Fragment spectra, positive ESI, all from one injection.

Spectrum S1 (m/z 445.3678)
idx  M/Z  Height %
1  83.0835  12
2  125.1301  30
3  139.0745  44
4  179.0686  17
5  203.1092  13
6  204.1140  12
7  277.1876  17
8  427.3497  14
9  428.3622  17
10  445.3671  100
Best ion formula, uncertain: C29H49O3+. Eluted at 13.0 min.

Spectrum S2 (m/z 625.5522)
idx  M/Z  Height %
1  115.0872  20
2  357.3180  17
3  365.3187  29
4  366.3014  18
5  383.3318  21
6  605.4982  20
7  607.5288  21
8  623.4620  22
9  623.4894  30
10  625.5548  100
Likely formula C37H72N2O5 ([M+H]+, ion C37H73N2O5+). Eluted at 13.0 min.

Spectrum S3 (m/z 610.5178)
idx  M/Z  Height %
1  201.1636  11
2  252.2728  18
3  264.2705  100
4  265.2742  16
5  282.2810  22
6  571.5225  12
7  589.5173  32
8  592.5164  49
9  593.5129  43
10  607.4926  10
Best ion formula, uncertain: C40H68NO3+. Eluted at 13.1 min.

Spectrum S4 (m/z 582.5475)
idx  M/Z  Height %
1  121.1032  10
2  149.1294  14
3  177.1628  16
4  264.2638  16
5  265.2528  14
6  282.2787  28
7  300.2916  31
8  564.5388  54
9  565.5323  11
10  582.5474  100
Ion formula C36H72NO4+; adduct and structure open. Eluted at 13.5 min.

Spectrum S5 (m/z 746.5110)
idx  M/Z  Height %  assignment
1  93.0675  8
2  133.0999  9
3  164.0095  20
4  361.2780  48  C26H35N+•
5  390.2795  11  C27H36NO+
6  605.4926  13
7  609.5289  11
8  703.4694  32  C39H69NaO7P+ loss of C2H5N
9  743.5455  12
10  746.5105  100  C41H74NNaO7P+ (precursor)
Best ion formula, uncertain: C41H74NNaO7P+. Likely class: Glycerophospholipids. Confidence 0.58. Eluted at 14.4 min.

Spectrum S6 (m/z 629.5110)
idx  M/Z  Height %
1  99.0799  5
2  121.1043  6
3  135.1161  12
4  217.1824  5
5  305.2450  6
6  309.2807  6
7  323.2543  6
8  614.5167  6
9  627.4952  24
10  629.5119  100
Small ions: 135.1161 C10H15+. No formula scored well. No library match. Eluted at 14.4 min.

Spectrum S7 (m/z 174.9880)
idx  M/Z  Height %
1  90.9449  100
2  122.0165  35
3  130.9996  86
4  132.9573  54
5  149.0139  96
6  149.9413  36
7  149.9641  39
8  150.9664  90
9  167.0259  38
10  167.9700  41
Reads as inorganic or metal-containing ion. Confidence 0.65. Eluted at 15.0 min.

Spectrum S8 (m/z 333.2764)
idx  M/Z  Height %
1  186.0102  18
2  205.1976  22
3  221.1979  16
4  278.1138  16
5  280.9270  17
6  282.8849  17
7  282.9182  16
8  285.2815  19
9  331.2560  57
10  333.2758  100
Best ion formula, uncertain: C20H38NaO2+. This ion alone may not settle the call. Much of the strong signal is not assigned to this ion. Eluted at 15.0 min.

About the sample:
Sample origin: Mus musculus
MS platform: maXis
Study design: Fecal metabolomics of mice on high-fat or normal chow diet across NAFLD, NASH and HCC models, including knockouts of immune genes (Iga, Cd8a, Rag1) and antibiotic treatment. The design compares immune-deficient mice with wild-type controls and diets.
Sample metadata: extract: ethanol-water (9:1); material: feces; antibiotics: none; strain: C57Bl/6; time: 6 months; genotype: Iga knockout; treatment: high-fat diet; method: reverse phase C18, ESI positive, maXis Impact HD; health: obese no IgA
Title: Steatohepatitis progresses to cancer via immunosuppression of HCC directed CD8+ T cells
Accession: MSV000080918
